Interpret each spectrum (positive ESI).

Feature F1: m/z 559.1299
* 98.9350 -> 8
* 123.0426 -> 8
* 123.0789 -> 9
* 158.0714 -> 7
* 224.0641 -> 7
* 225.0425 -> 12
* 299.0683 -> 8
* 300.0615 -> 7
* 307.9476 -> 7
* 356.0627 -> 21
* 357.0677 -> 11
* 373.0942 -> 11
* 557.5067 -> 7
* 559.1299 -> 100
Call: By mass alone: 158.0714 C9H8N3+. No formula scored well. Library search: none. tR 7.3 min.

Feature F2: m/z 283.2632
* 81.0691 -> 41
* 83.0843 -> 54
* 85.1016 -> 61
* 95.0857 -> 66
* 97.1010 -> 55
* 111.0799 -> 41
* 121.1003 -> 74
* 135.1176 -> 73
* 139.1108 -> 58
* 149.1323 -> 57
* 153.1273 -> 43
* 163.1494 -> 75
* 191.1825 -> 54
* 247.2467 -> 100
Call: The ion is C18H35O2+. tR 7.3 min.

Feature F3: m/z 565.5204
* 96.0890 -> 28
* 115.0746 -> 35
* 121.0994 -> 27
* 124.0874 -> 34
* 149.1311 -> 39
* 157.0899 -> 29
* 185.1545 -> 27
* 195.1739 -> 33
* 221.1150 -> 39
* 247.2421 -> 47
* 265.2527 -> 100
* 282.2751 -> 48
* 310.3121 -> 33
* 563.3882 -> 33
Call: The ion is C36H69O4+. A better scan would help confirm this. tR 7.3 min.

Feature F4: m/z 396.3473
* 80.9444 -> 4
* 86.0964 -> 68 = C5H12N+
* 97.1014 -> 4
* 115.9659 -> 6
* 132.1019 -> 100 = C6H14NO2+
* 133.1085 -> 5
* 185.0453 -> 4
* 195.1277 -> 4
* 210.1901 -> 4
* 213.0456 -> 4
* 221.1120 -> 5
* 292.1625 -> 4
* 353.8348 -> 4
* 396.3488 -> 12 = precursor
Call: Tentatively the lipid FA 18:1 amide of leucine (C24H45NO3, [M+H]+). A better scan would help confirm this. Estimated probability 0.69. tR 7.4 min.

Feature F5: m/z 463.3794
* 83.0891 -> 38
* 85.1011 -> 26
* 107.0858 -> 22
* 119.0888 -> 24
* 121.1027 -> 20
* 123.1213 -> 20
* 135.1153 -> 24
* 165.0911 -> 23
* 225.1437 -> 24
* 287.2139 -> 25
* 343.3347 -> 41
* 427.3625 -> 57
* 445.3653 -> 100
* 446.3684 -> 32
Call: The ion is C29H51O4+. A better scan would help confirm this. Some main peaks are unassigned, so the spectrum may be mixed. tR 7.5 min.

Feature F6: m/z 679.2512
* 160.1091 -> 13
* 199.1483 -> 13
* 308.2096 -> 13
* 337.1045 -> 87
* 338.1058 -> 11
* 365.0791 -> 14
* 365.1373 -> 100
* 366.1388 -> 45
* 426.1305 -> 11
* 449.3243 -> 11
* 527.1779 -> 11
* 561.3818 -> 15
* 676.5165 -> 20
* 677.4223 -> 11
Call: Ranked ion formulas (unconfirmed): C27H43N4O14S+ 0.16. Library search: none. tR 7.5 min.

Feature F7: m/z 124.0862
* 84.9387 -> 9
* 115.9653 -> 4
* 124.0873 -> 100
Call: Likely inorganic or metal-containing ion. A better scan would help confirm this. Estimated probability 0.70. tR 7.5 min.

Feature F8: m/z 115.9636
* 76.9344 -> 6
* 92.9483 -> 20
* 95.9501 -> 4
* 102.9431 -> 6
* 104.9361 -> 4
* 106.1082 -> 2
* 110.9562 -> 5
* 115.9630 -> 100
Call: Likely inorganic or metal-containing ion. Estimated probability 0.80. tR 7.6 min.

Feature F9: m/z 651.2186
* 79.0643 -> 3
* 87.0433 -> 9 = C4H7O2+
* 99.0810 -> 5 = C6H11O+
* 108.0849 -> 10
* 115.0757 -> 4
* 117.0908 -> 7 = C6H13O2+
* 157.1230 -> 5 = C9H17O2+
* 166.1284 -> 7
* 175.1302 -> 5
* 204.1520 -> 4
* 233.1719 -> 6
* 337.1050 -> 100 = C18H18NaO5+
* 338.1044 -> 13
* 649.6028 -> 3
Call: Best ion formula, uncertain: C36H36NaO10+. A better scan would help confirm this. Estimated probability 0.80. tR 7.6 min.

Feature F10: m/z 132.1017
* 74.9983 -> 3
* 86.0499 -> 6
* 86.0961 -> 100 = C5H12N+ loss of CH2O2
* 86.9187 -> 6
* 88.0023 -> 10
* 89.0034 -> 6
* 92.9036 -> 5
* 97.0083 -> 10
* 111.0198 -> 9
* 113.9676 -> 9
* 115.9628 -> 11
* 116.9743 -> 21
* 117.9607 -> 10
* 132.1010 -> 34 = precursor
Call: Tentatively Leucine, CC(C)CC(N)C(=O)O or a related isomer (C6H13NO2, [M+H]+). Class: Carboxylic acids and derivatives. Estimated probability 0.51. tR 7.7 min.
Structure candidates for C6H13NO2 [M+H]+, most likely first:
Leucine, CC(C)CC(N)C(=O)O 0.51
Isoleucine, CCC(C)C(N)C(=O)O 0.06
none of these 0.43

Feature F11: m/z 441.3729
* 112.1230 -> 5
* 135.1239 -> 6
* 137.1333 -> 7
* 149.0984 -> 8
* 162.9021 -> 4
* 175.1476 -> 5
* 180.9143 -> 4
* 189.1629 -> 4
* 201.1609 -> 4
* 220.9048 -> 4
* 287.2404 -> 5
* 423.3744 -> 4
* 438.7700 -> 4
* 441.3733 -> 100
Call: Best ion formula, uncertain: C30H49O2+. tR 7.7 min.

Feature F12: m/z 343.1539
* 105.0320 -> 43
* 106.0357 -> 7
* 111.0688 -> 6
* 113.0206 -> 6
* 123.0412 -> 13
* 138.0680 -> 5
* 163.0759 -> 100 = C10H11O2+ loss of C10H12O3
* 211.0932 -> 10
* 215.1816 -> 5
* 281.1539 -> 5 = C19H21O2+ loss of CH2O3
* 307.3018 -> 7
* 327.9115 -> 6
* 341.1585 -> 8
* 341.2599 -> 8
Call: [M+H]+ of C20H22O5; best candidate, uncertain: Di(propylene glycol) dibenzoate, CC(COCC(C)OC(=O)c1ccccc1)OC(=O)c1ccccc1. Class: Benzene and substituted derivatives. Estimated probability 0.52. tR 7.8 min.
Structure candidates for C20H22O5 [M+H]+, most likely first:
Di(propylene glycol) dibenzoate, CC(COCC(C)OC(=O)c1ccccc1)OC(=O)c1ccccc1 0.52
2-(2-benzoyloxypropoxy)propyl benzoate, CC(COC(=O)c1ccccc1)OCC(C)OC(=O)c1ccccc1 0.08
3-(3-benzoyloxypropoxy)propyl benzoate, O=C(OCCCOCCCOC(=O)c1ccccc1)c1ccccc1 0.06
none of these 0.34

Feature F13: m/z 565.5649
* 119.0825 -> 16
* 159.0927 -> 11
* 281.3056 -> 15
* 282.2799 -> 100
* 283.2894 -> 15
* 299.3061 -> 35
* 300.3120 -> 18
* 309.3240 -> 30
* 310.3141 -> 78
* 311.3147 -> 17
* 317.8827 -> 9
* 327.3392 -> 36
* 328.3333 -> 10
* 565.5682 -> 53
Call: The ion is C36H73N2O2+. A better scan would help confirm this. tR 7.8 min.

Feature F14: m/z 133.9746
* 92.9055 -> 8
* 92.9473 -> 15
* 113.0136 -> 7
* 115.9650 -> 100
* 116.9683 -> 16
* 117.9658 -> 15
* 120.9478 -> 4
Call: Likely inorganic or metal-containing ion. Estimated probability 0.80. tR 7.8 min.

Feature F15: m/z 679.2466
* 87.0441 -> 13 = C4H7O2+
* 99.0806 -> 15 = C6H11O+
* 108.0840 -> 21
* 117.0913 -> 37 = C6H13O2+
* 137.1076 -> 35 = C8H13N2+
* 166.1281 -> 16
* 233.1741 -> 28
* 291.2182 -> 13
* 337.1065 -> 47
* 338.1146 -> 10 = C19H12N7+
* 365.1382 -> 100
* 366.1392 -> 35
* 367.2672 -> 9
* 677.4633 -> 7
Call: Best ion formula, uncertain: C35H35N8O5S+. A better scan would help confirm this. Estimated probability 0.60. tR 7.8 min.
Structure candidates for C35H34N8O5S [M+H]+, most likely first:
[C-]#[N+]C(=Cc1cc2c(s1)-c1ccc(N(C)CCOC(=O)NCc3ccc(COc4nc(N)nc5nc[nH]c45)cc3)cc1C2(C)C)C(=O)OC 0.17
COC(=O)C(C#N)=Cc1cc2c(s1)-c1ccc(N(C)CCOC(=O)NCc3ccc(COc4nc(N)nc5nc[nH]c45)cc3)cc1C2(C)C 0.08
none of these 0.75

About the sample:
Species: Homo sapiens
Acquired on: maXis
Extract: ethanol extraction
Recent antibiotic use: <1 month
Material: stool
Study: CMI - UVA Fecal Metabolomics 10.11.2018
Accession: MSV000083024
